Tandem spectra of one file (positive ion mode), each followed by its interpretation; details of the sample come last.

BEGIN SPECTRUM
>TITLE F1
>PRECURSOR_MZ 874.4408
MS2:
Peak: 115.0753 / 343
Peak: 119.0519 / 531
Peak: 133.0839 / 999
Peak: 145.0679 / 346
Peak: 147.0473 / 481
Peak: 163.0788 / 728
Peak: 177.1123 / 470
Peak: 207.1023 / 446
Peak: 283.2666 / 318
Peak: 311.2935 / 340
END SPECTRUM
No formula scored well. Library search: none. RT = 8.5 min

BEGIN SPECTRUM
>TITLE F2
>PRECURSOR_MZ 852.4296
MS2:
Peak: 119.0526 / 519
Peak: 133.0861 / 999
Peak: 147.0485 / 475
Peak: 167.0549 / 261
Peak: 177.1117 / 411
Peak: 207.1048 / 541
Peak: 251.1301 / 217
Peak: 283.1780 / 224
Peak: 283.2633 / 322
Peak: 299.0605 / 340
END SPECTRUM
No formula scored well. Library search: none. RT = 8.5 min

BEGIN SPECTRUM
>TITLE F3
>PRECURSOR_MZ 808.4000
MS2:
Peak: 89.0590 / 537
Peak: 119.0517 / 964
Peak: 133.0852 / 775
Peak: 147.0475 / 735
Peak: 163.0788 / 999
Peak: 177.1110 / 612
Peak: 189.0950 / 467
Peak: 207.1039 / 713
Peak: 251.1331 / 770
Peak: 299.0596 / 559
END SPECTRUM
Fragments with one fitting formula: 89.0590 C4H9O2+. No formula scored well. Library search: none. RT = 8.5 min

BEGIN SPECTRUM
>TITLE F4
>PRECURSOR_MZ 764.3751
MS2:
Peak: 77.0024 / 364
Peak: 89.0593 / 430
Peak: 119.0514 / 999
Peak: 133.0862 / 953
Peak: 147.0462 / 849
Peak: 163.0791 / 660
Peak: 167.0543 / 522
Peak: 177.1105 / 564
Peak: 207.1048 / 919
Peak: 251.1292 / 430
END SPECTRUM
Fragments with one fitting formula: 89.0593 C4H9O2+. No formula scored well. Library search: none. RT = 8.6 min

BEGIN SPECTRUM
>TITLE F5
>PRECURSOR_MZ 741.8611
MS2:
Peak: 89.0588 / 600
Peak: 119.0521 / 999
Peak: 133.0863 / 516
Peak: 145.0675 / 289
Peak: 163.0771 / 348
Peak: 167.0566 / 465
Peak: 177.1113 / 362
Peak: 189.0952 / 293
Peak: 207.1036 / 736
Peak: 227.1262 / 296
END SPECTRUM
Fragments with one fitting formula: 89.0588 C4H9O2+. No formula scored well. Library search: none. RT = 8.6 min

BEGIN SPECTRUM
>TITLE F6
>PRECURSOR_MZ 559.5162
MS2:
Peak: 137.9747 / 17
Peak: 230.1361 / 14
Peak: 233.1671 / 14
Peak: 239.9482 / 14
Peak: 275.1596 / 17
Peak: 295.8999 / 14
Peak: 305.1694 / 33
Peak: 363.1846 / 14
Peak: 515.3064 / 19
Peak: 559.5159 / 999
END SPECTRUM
Ion formula C34H68N2NaO2+; adduct and structure open. This ion alone may not settle the call. RT = 8.7 min

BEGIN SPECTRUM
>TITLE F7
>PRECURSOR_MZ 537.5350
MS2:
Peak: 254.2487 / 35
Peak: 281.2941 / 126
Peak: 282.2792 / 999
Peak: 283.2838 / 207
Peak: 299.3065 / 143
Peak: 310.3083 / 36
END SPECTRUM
Tentatively N-[2-(hexadecanoylamino)ethyl]hexadecanamide, CCCCCCCCCCCCCCCC(=O)NCCNC(=O)CCCCCCCCCCCCCCC or a related isomer (C34H68N2O2, [M+H]+). RT = 8.7 min.
Assigned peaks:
- 299.3065: C18H39N2O+
- 282.2792: C18H36NO+
- 281.2941: C18H37N2+
Possible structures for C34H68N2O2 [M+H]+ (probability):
- 68% N-[2-(hexadecanoylamino)ethyl]hexadecanamide, CCCCCCCCCCCCCCCC(=O)NCCNC(=O)CCCCCCCCCCCCCCC
- 32% something else

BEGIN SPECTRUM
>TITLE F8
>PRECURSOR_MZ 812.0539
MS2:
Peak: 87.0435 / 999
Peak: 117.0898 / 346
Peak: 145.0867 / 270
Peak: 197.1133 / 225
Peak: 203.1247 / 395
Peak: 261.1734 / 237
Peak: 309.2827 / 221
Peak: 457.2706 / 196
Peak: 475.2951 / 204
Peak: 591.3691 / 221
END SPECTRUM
Fragments with one fitting formula: 145.0867 C7H13O3+, 87.0435 C4H7O2+. No formula scored well. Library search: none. RT = 8.8 min

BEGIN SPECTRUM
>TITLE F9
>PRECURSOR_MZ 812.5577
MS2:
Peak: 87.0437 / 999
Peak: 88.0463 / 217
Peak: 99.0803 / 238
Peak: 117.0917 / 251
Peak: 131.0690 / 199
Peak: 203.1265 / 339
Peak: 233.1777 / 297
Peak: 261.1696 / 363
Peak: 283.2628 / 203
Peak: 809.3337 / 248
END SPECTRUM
Fragments with one fitting formula: 117.0917 C6H13O2+, 87.0437 C4H7O2+. No formula scored well. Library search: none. RT = 8.8 min

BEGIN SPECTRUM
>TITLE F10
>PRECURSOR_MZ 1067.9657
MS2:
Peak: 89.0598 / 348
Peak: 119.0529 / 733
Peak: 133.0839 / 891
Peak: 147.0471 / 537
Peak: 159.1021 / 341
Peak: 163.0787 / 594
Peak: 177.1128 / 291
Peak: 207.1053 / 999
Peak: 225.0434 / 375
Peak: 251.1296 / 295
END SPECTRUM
Fragments with one fitting formula: 159.1021 C8H15O3+, 89.0598 C4H9O2+. No formula scored well. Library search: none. RT = 8.9 min

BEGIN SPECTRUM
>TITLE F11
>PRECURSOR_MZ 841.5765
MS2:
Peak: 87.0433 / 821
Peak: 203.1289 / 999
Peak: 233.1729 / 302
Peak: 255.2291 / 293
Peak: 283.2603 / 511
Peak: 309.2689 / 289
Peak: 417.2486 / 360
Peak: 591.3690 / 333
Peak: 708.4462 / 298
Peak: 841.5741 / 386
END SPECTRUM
Fragments with one fitting formula: 87.0433 C4H7O2+. No formula scored well. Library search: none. RT = 8.9 min

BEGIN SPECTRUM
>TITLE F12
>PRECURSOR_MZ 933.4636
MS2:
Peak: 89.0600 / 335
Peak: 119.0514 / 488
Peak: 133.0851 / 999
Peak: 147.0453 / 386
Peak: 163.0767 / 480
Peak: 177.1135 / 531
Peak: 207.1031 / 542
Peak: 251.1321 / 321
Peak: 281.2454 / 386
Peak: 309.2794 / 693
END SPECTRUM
Fragments with one fitting formula: 89.0600 C4H9O2+. No formula scored well. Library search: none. RT = 8.9 min

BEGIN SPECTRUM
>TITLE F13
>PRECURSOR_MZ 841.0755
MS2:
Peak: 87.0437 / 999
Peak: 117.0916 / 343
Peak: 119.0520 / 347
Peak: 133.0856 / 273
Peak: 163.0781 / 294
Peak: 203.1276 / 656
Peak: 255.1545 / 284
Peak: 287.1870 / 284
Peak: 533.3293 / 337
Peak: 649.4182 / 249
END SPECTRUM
Fragments with one fitting formula: 117.0916 C6H13O2+, 87.0437 C4H7O2+. No formula scored well. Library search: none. RT = 8.9 min

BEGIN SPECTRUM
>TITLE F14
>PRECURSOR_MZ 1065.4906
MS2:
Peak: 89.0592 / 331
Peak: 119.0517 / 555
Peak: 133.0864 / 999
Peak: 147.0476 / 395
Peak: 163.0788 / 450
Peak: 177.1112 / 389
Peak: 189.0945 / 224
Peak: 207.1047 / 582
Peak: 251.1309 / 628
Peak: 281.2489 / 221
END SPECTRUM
Fragments with one fitting formula: 89.0592 C4H9O2+. No formula scored well. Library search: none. RT = 9.0 min

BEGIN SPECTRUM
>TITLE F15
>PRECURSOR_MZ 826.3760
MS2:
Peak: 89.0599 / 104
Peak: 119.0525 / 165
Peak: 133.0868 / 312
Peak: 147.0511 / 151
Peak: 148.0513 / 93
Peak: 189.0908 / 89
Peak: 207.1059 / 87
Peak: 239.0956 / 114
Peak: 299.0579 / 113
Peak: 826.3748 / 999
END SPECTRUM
Fragments with one fitting formula: 89.0599 C4H9O2+. No formula scored well. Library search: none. RT = 9.0 min

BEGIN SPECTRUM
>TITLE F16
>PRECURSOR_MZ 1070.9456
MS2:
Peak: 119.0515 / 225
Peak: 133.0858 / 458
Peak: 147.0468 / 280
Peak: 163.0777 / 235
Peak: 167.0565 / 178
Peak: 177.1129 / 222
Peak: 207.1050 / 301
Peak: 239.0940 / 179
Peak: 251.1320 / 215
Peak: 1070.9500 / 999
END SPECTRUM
No formula scored well. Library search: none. RT = 9.0 min

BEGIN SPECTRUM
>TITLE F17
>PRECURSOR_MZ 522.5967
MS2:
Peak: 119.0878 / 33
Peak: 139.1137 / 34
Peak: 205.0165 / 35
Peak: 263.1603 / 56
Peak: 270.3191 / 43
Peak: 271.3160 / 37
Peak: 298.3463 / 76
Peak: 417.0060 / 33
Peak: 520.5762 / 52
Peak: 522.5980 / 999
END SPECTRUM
Ion formula C36H76N+; adduct and structure open. RT = 9.1 min

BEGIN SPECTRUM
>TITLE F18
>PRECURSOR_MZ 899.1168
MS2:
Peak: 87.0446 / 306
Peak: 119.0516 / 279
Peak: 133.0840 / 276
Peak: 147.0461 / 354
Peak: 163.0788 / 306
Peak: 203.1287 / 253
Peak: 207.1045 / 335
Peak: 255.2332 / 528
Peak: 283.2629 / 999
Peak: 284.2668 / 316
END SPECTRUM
Fragments with one fitting formula: 87.0446 C4H7O2+. No formula scored well. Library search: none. RT = 9.2 min

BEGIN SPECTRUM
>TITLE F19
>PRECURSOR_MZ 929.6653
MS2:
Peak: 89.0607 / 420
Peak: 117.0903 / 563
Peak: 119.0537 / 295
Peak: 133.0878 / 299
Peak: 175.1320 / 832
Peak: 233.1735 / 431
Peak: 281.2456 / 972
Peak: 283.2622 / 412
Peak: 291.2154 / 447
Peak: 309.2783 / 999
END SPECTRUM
Fragments with one fitting formula: 89.0607 C4H9O2+. No formula scored well. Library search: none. RT = 9.2 min

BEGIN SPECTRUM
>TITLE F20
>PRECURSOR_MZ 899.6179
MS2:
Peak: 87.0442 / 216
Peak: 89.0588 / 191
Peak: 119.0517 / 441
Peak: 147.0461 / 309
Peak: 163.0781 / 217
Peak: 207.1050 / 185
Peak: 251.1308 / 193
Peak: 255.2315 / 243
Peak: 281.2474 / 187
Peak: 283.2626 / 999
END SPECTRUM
Fragments with one fitting formula: 89.0588 C4H9O2+, 87.0442 C4H7O2+. No formula scored well. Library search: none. RT = 9.2 min

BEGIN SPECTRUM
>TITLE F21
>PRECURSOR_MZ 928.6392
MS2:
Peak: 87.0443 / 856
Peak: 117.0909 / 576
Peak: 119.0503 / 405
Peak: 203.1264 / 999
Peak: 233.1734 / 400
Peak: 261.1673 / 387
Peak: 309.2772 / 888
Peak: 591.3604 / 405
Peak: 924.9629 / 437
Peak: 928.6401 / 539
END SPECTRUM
Fragments with one fitting formula: 87.0443 C4H7O2+. No formula scored well. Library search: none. RT = 9.3 min

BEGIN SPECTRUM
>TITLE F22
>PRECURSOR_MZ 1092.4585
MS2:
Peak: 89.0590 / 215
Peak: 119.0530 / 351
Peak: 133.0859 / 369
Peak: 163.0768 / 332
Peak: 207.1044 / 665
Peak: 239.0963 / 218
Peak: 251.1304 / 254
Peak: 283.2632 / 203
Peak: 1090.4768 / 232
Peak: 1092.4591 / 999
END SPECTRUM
Fragments with one fitting formula: 89.0590 C4H9O2+. No formula scored well. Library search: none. RT = 9.3 min

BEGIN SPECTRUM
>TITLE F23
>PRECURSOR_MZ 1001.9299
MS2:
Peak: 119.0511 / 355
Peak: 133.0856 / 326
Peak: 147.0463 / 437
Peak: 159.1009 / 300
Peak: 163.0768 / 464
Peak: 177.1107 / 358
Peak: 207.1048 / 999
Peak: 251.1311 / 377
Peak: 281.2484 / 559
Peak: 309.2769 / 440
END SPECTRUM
No formula scored well. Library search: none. RT = 9.4 min

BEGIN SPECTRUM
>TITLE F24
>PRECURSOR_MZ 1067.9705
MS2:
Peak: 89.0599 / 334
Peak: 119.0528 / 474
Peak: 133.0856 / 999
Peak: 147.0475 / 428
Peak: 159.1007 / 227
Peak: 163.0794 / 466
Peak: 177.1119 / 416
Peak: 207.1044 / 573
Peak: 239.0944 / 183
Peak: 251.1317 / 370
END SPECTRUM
Fragments with one fitting formula: 89.0599 C4H9O2+. No formula scored well. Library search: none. RT = 9.4 min

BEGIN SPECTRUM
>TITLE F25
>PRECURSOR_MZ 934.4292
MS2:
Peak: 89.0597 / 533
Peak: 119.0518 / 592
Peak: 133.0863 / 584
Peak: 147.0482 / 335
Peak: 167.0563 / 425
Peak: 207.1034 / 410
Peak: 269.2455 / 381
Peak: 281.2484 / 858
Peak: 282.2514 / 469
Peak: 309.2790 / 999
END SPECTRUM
Fragments with one fitting formula: 89.0597 C4H9O2+. No formula scored well. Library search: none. RT = 9.4 min

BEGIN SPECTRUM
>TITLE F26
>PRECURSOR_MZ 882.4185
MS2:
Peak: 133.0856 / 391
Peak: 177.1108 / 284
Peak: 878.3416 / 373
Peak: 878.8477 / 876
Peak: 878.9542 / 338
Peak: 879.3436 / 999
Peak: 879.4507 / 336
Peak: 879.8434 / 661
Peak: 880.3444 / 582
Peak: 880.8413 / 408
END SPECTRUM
No formula scored well. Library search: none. RT = 9.4 min

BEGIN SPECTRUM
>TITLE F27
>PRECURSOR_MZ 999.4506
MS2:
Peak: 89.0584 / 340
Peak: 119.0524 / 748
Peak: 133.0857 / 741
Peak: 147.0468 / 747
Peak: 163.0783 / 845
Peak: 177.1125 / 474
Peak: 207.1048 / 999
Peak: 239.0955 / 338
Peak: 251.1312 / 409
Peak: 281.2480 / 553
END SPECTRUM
No formula scored well. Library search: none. RT = 9.5 min

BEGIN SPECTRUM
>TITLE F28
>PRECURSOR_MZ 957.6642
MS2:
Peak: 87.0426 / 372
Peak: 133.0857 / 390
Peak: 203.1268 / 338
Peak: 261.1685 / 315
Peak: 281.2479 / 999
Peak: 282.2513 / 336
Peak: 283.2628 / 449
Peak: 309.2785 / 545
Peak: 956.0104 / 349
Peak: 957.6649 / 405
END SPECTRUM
Best ion formula, uncertain: C56H93O12+. RT = 9.5 min

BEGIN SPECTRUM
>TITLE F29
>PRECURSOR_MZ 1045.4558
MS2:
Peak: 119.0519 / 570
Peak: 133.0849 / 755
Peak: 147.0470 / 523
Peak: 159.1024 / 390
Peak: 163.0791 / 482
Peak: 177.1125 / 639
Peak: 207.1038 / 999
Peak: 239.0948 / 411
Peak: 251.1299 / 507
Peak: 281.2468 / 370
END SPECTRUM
Fragments with one fitting formula: 159.1024 C8H15O3+. No formula scored well. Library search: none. RT = 9.6 min

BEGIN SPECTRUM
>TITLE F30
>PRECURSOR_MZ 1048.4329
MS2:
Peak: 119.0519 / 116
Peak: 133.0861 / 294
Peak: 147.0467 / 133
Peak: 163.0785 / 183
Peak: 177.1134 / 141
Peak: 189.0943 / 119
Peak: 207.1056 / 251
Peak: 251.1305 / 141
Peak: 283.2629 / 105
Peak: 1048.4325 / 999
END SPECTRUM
No formula scored well. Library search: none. RT = 9.6 min

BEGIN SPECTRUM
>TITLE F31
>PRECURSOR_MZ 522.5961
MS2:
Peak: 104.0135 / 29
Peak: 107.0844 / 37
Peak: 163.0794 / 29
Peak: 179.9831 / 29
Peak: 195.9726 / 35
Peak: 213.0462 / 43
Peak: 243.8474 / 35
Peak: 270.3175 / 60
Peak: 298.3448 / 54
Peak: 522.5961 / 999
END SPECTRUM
Best ion formula, uncertain: C36H76N+. RT = 9.7 min

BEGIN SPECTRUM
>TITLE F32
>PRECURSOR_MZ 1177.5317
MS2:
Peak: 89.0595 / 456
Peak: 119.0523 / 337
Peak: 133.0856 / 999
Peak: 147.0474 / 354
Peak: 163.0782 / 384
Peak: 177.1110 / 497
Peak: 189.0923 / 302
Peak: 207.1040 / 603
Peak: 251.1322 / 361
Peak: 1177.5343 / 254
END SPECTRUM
Fragments with one fitting formula: 89.0595 C4H9O2+. No formula scored well. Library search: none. RT = 9.8 min

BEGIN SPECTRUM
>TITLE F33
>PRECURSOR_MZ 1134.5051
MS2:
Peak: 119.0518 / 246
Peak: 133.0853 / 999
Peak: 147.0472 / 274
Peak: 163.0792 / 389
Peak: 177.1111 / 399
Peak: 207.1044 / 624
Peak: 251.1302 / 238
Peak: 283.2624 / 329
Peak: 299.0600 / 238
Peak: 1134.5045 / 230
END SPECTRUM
No formula scored well. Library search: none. RT = 9.8 min

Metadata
Sample origin: Homo sapiens
MS platform: maXis
Preparation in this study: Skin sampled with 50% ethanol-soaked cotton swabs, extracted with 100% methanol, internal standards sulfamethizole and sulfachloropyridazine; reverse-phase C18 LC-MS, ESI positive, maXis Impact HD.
Sample: treatment: immunosuppressant therapy after organ transplant; material: face skin swab; clinical group: transplant recipients, chronic illness; side: Right; time: lab visit; extract: methanol 100%; method: reverse phase C18, ESI positive, maXis Impact HD
Dataset: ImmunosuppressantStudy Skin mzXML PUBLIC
